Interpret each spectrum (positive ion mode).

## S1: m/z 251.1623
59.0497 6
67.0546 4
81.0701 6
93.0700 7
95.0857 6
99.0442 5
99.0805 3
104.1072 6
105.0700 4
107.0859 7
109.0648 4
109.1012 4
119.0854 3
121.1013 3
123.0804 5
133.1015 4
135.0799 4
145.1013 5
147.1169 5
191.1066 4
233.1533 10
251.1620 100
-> Low-mass fragments fit 147.1169 C11H15+, 121.1013 C9H13+, 119.0854 C9H11+, 109.1012 C8H13+, 105.0700 C8H9+, 104.1072 C5H14NO+, 95.0857 C7H11+, 93.0700 C7H9+, 81.0701 C6H9+, 67.0546 C5H7+, 59.0497 C3H7O+. Possible markers: 104.1072 (choline). It comes off at 172 s.

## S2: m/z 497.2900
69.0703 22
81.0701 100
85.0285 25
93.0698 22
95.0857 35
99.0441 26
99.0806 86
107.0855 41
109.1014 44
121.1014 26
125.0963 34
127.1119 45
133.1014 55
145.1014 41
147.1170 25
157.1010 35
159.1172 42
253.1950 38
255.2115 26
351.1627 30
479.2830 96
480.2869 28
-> Low-mass fragments fit 159.1172 C12H15+, 157.1010 C12H13+, 147.1170 C11H15+, 145.1014 C11H13+, 133.1014 C10H13+, 121.1014 C9H13+, 109.1014 C8H13+, 107.0855 C8H11+, 95.0857 C7H11+, 93.0698 C7H9+, 85.0285 C4H5O2+, 81.0701 C6H9+, 69.0703 C5H9+. Formula candidates: C31H37N4O2+ (100% of fragment height). It comes off at 172 s.

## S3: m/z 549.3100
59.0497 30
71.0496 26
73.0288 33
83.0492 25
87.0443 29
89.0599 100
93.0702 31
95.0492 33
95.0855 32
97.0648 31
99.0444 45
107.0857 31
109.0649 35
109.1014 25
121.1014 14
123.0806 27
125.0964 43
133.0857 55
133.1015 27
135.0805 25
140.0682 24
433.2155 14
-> Low-mass fragments fit 133.1015 C10H13+, 121.1014 C9H13+, 109.1014 C8H13+, 107.0857 C8H11+, 95.0855 C7H11+, 93.0702 C7H9+, 89.0599 C4H9O2+, 87.0443 C4H7O2+, 73.0288 C3H5O2+, 71.0496 C4H7O+, 59.0497 C3H7O+. Possible markers: 89.0599 (polyethylene glycol unit). Formula candidates: C27H49O9S+ (96% of fragment height). It comes off at 172 s.

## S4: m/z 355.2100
67.0546 19 C5H7+
79.0545 16 C6H7+
81.0701 24 C6H9+
83.0494 16 C5H7O+
87.0442 18 C4H7O2+
89.0600 17 C4H9O2+
93.0700 22 C7H9+
95.0856 23 C7H11+
99.0442 23 C5H7O2+
107.0855 25 C8H11+
109.0649 18 C7H9O+
109.1015 17 C8H13+
123.0806 16 C8H11O+
125.0965 21 C8H13O+
135.1169 25 C10H15+
153.0915 21 C9H13O2+
153.1276 64 C10H17O+
183.1017 26 C10H15O3+
243.0870 18 C11H15O6+
244.0952 21 C11H16O6+•
259.1188 95 C12H19O6+ loss of C7H12
305.0699 100
-> C19H31O6+; most likely C19H30O6 as [M+H]+. No structure assigned. A better scan would help confirm this. Estimated probability 0.78. It comes off at 172 s.

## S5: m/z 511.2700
81.0702 75 C6H9+
93.0700 82 C7H9+
95.0856 92 C7H11+
105.0702 40 C8H9+
107.0856 53 C8H11+
109.1013 54 C8H13+
121.1012 74 C9H13+
123.0805 52 C8H11O+
125.0959 43 C8H13O+
129.0910 65 C7H13O2+
131.0859 54 C10H11+
133.1014 100 C10H13+
145.1013 77 C11H13+
147.1171 41 C11H15+
149.0962 51 C10H13O+
157.1015 69 C12H13+
159.1172 75 C12H15+
211.1485 40 C16H19+
253.1952 64 C19H25+
255.2108 93 C19H27+
351.1624 56 C19H27O4S+
395.2955 66
-> C27H43O7S+; most likely C27H42O7S as [M+H]+. No structure assigned. Estimated probability 0.85. It comes off at 172 s.

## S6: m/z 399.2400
59.0497 5 C3H7O+
71.0496 5 C4H7O+
89.0599 24 C4H9O2+
93.0699 4 C7H9+
95.0492 4
95.0857 4
99.0442 30 C5H7O2+
105.0336 11 C7H5O+
123.0805 6 C8H11O+
125.0598 4
125.0961 5 C8H13O+
137.0963 4 C9H13O+
145.0498 6 C6H9O4+
149.0599 100 C9H9O2+
150.0633 10
165.0913 8 C10H13O2+
183.1017 8 C10H15O3+
193.0861 9 C11H13O3+
233.1015 4
347.1862 5 C20H27O5+ loss of CH8O2
365.1960 8 C20H29O6+ loss of CH6O
399.2372 29 precursor
-> Best ion formula, uncertain: C21H35O7+. Estimated probability 0.57. It comes off at 173 s.
Ranked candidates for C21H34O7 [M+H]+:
- CCCCOCCOCCOCCOCCOCCOC(=O)c1ccccc1 0.46
- other 0.54

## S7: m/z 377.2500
55.0548 27 C4H7+
67.0548 16 C5H7+
79.0545 18 C6H7+
81.0701 29 C6H9+
83.0858 21 C6H11+
93.0700 20 C7H9+
95.0856 26 C7H11+
97.1013 63 C7H13+
99.0441 17 C5H7O2+
107.0856 42 C8H11+
109.0650 20 C7H9O+
109.1013 18 C8H13+
121.1010 16 C9H13+
123.0806 17 C8H11O+
125.0962 100 C8H13O+
137.0965 15 C9H13O+
143.1069 29 C8H15O2+
153.0912 20 C9H13O2+
155.1066 18 C9H15O2+
172.1335 30
217.1436 63 C11H21O4+
359.2442 56 C19H35O6+ loss of H2O
-> Best ion formula, uncertain: C19H37O7+. It comes off at 173 s.

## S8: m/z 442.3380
57.0340 6 C3H5O+
59.0497 100 C3H7O+
60.0530 4
115.0756 3
117.0911 41 C6H13O2+
118.0944 2
175.1330 14 C9H19O3+
197.0786 2
211.0945 3
233.1749 4 C12H25O4+
425.3114 3
-> [M+NH4]+ of C21H44O8, probably PPG (7), CC(O)COC(C)COC(C)COC(C)COC(C)COC(C)COC(C)CO. Likely class: Organooxygen compounds. Estimated probability 0.85. It comes off at 174 s.
Ranked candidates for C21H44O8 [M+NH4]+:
- PPG (7), CC(O)COC(C)COC(C)COC(C)COC(C)COC(C)COC(C)CO 0.85
- CC(O)COCC(C)OCC(C)OCC(C)OCC(C)OCC(C)OCC(C)O 0.03
- other 0.12

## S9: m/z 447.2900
59.0497 8 C3H7O+
81.0701 14 C6H9+
95.0856 13 C7H11+
97.1013 19 C7H13+
99.0442 10 C5H7O2+
105.0700 6 C8H9+
107.0857 11 C8H11+
123.0806 50 C8H11O+
125.0962 43 C8H13O+
141.0912 14 C8H13O2+
143.1068 8 C8H15O2+
151.0756 15 C9H11O2+
153.0913 7 C9H13O2+
169.0862 11 C9H13O3+
171.1022 9 C9H15O3+
187.0968 18 C9H15O4+
189.1123 31 C9H17O4+
227.1281 100 C12H19O4+
243.1227 33 C12H19O5+
245.1385 43 C12H21O5+
413.2175 47
447.2929 46 precursor
-> Tentatively PPG (7), CC(O)COC(C)COC(C)COC(C)COC(C)COC(C)COC(C)CO or a related isomer (C21H44O8, [M+Na]+). Another ion of the same compound would help confirm this. Estimated probability 0.52. It comes off at 175 s.

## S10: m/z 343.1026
59.0497 15 C3H7O+
81.0337 4 C5H5O+
81.0701 5 C6H9+
85.0286 5 C4H5O2+
89.0598 7 C4H9O2+
93.0700 6 C7H9+
95.0856 5 C7H11+
99.0442 9 C5H7O2+
105.0336 14 C7H5O+
107.0857 6 C8H11+
109.1012 4 C8H13+
123.0806 5 C8H11O+
125.0962 5 C8H13O+
134.0449 9
140.0470 7
155.0706 7 C8H11O3+
163.0756 22 C10H11O2+
181.0497 100 C9H9O4+
182.0531 11
199.0600 5 C9H11O5+
291.1949 7
309.2058 7
-> Best ion formula, uncertain: C15H19O9+. Estimated probability 0.67. It comes off at 175 s.

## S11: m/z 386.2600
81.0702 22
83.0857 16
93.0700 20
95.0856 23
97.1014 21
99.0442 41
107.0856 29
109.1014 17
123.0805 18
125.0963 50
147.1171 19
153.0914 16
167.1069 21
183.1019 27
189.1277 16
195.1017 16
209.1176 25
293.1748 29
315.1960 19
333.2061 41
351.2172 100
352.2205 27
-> Low-mass fragments fit 147.1171 C11H15+, 109.1014 C8H13+, 107.0856 C8H11+, 97.1014 C7H13+, 95.0856 C7H11+, 93.0700 C7H9+, 83.0857 C6H11+, 81.0702 C6H9+. It comes off at 175 s.

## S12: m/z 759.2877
79.0545 3
81.0337 5 C5H5O+
87.0441 3
89.0599 12 C4H9O2+
95.0856 4
99.0442 3
107.0858 3
131.0855 3
133.0861 3
133.1013 3
174.1125 3
184.0731 5
227.1188 3
241.1421 3
279.1138 3
297.1230 100 C17H17N2O3+
298.1240 15
299.1389 12 C17H19N2O3+
339.1346 3
473.1575 4
583.2553 26 C33H35N4O6+
584.2576 12
-> C39H43N4O12+; most likely C39H42N4O12 as [M+H]+. No structure assigned. Likely class: Tetrapyrroles and derivatives. Estimated probability 0.84. It comes off at 176 s.

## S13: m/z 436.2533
55.0547 10 C4H7+
83.0857 48 C6H11+
97.1013 30 C7H13+
107.0856 8 C8H11+
111.0805 28 C7H11O+
125.0962 50 C8H13O+
139.0754 7 C8H11O2+
157.0861 25 C8H13O3+
171.1017 14 C9H15O3+
175.0967 50 C8H15O4+
189.1122 48 C9H17O4+
213.1123 89 C11H17O4+
214.1157 10
227.1281 100 C12H19O4+
228.1313 13
231.1228 65 C11H19O5+
232.1262 7
245.1383 65 C12H21O5+
246.1417 9
383.2064 22 C20H31O7+ loss of 2 H2O + NH3
401.2173 81 C20H33O8+ loss of H2O + NH3
402.2205 20
-> Best ion formula, uncertain: C20H38NO9+. It comes off at 176 s.

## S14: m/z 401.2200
55.0548 30 C4H7+
67.0547 8 C5H7+
69.0703 14 C5H9+
81.0701 9 C6H9+
83.0858 100 C6H11+
93.0700 9 C7H9+
97.1013 58 C7H13+
99.0441 9 C5H7O2+
107.0856 17 C8H11+
111.0806 45 C7H11O+
125.0962 70 C8H13O+
129.0911 10 C7H13O2+
139.0755 8 C8H11O2+
153.0911 8 C9H13O2+
157.0863 21 C8H13O3+
171.1018 11 C9H15O3+
175.0967 48 C8H15O4+
189.1123 42 C9H17O4+
213.1123 30 C11H17O4+
227.1281 36 C12H19O4+
383.2061 8 C20H31O7+ loss of H2O
401.2175 43 precursor
-> Best ion formula, uncertain: C20H33O8+. Estimated probability 0.70. It comes off at 176 s.

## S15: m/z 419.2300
55.0548 19 C4H7+
67.0546 11 C5H7+
69.0703 10 C5H9+
83.0857 75 C6H11+
97.1013 45 C7H13+
107.0856 16 C8H11+
111.0805 39 C7H11O+
125.0962 67 C8H13O+
129.0910 9 C7H13O2+
157.0862 25 C8H13O3+
171.1019 14 C9H15O3+
175.0966 57 C8H15O4+
189.1122 54 C9H17O4+
213.1122 88 C11H17O4+
214.1160 10
227.1281 100 C12H19O4+
228.1315 12
231.1228 42 C11H19O5+
245.1383 45 C12H21O5+
383.2064 21 C20H31O7+ loss of 2 H2O
401.2175 56 C20H33O8+ loss of H2O
402.2210 14
-> Best ion formula, uncertain: C20H35O9+. It comes off at 176 s.

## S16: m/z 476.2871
59.0497 30 C3H7O+
81.0702 29 C6H9+
83.0858 25 C6H11+
93.0700 28 C7H9+
95.0493 25 C6H7O+
95.0857 31 C7H11+
97.1013 39 C7H13+
99.0442 37 C5H7O2+
107.0858 42 C8H11+
109.1012 31 C8H13+
121.1013 25 C9H13+
123.0807 43 C8H11O+
125.0962 78 C8H13O+
133.1013 42 C10H13+
143.1066 26 C8H15O2+
151.1121 30 C10H15O+
153.0915 24 C9H13O2+
165.0910 23 C10H13O2+
189.1120 33 C9H17O4+
213.1122 39 C11H17O4+
227.1278 100 C12H19O4+
245.1381 72 C12H21O5+
-> Best ion formula, uncertain: C23H42NO9+. A better scan would help confirm this. Estimated probability 0.74. It comes off at 176 s.

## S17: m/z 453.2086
70.0655 1
81.0702 1 C6H9+
93.0699 1
95.0855 1
97.1012 1 C7H13+
99.0441 1 C5H7O2+
107.0857 1 C8H11+
109.0653 1 C7H9O+
123.0803 1 C8H11O+
125.0964 3 C8H13O+
126.0551 1
127.0752 1
165.0902 1
189.1124 2 C9H17O4+
209.0787 22 C9H14NaO4+
210.0818 2
211.0940 1 C9H16NaO4+
245.1378 1
265.1045 5 C12H18NaO5+
267.1199 2 C12H20NaO5+
336.1857 1
453.2094 100 precursor
-> C21H34NaO9+; most likely C21H34O9 as [M+Na]+. No structure assigned. Estimated probability 0.87. It comes off at 177 s.

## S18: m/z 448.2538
79.0545 5 C6H7+
81.0701 11 C6H9+
83.0857 4 C6H11+
95.0856 10 C7H11+
97.1013 15 C7H13+
105.0699 5 C8H9+
107.0855 5 C8H11+
123.0805 38 C8H11O+
125.0962 24 C8H13O+
141.0911 10 C8H13O2+
151.0756 10 C9H11O2+
153.0912 4
169.0862 6 C9H13O3+
171.1018 7 C9H15O3+
187.0966 13 C9H15O4+
189.1123 25 C9H17O4+
227.1281 100 C12H19O4+
228.1315 14
243.1228 17 C12H19O5+
245.1384 23 C12H21O5+
413.2174 37 C21H33O8+ loss of H2O + NH3
414.2209 10
-> Best ion formula, uncertain: C21H38NO9+. It comes off at 177 s.

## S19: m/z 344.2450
81.0701 12 C6H9+
89.0599 14
95.0856 13 C7H11+
99.0442 45 C5H7O2+
105.0336 20 C7H5O+
109.0650 14 C7H9O+
109.1013 13 C8H13+
127.1119 26 C8H15O+
155.1068 22 C9H15O2+
163.0755 30 C10H11O2+
163.1119 18 C11H15O+
181.0497 19 C9H9O4+
193.1225 14
205.1225 65
211.1328 13 C12H19O3+
223.1332 100
224.1364 13
273.1850 16 C18H25O2+ loss of H9NO3
291.1951 61 C18H27O3+ loss of 2 H2O + NH3
292.1982 12
309.2055 74 C18H29O4+ loss of H2O + NH3
310.2088 19
-> C18H34NO5+; most likely C18H30O5 as [M+NH4]+. No structure assigned. Estimated probability 0.89. It comes off at 177 s.

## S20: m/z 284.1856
81.0338 67 C5H5O+
81.0701 42 C6H9+
83.0858 46 C6H11+
89.0599 80
93.0700 28 C7H9+
95.0493 38 C6H7O+
95.0857 31 C7H11+
99.0442 26 C5H7O2+
99.0806 29 C6H11O+
107.0856 30 C8H11+
111.0806 35 C7H11O+
119.0858 27 C9H11+
121.1013 34 C9H13+
123.0807 27 C8H11O+
133.0860 44
147.1170 26 C11H15+
156.0116 30
163.0757 68
175.1121 32 C12H15O+
193.1225 100 C12H17O2+ loss of C3H9NO2
211.1329 45 C12H19O3+ loss of C3H7NO
267.1594 38 C15H23O4+ loss of NH3
-> C15H26NO4+; most likely C15H22O4 as [M+NH4]+. No structure assigned. Estimated probability 0.81. It comes off at 178 s.

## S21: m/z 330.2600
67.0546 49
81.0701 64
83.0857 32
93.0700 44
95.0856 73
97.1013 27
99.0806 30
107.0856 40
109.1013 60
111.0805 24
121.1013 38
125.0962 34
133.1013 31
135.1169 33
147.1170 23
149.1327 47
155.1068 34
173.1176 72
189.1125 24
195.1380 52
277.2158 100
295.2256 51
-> Low-mass fragments fit 121.1013 C9H13+, 109.1013 C8H13+, 107.0856 C8H11+, 97.1013 C7H13+, 95.0856 C7H11+, 93.0700 C7H9+, 83.0857 C6H11+, 81.0701 C6H9+, 67.0546 C5H7+. It comes off at 179 s.

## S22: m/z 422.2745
55.0548 16 C4H7+
67.0547 11 C5H7+
79.0545 12 C6H7+
81.0701 8 C6H9+
83.0857 20 C6H11+
97.1013 63 C7H13+
107.0856 21 C8H11+
125.0962 88 C8H13O+
143.1068 12 C8H15O2+
153.0911 9 C9H13O2+
171.1017 15 C9H15O3+
189.1123 73 C9H17O4+
190.1156 7
199.1328 7 C11H19O3+
217.1437 50 C11H21O4+
227.1281 42 C12H19O4+
229.1436 9 C12H21O4+
245.1384 54 C12H21O5+
246.1417 7
369.2274 22 C20H33O6+ loss of 2 H2O + NH3
387.2382 100 C20H35O7+ loss of H2O + NH3
388.2415 24
-> Best ion formula, uncertain: C20H40NO8+. It comes off at 179 s.

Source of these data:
Species: Homo sapiens
MS platform: Q Exactive
Study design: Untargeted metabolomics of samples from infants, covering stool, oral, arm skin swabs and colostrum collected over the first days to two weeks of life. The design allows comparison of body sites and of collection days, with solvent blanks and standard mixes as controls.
Sample: material: feces; method: C18 reverse phase, positive ESI, Q Exactive; time: day 14; extract: ethanol-water (9:1)
Keywords: SEED, untargeted metabolomics, fecal
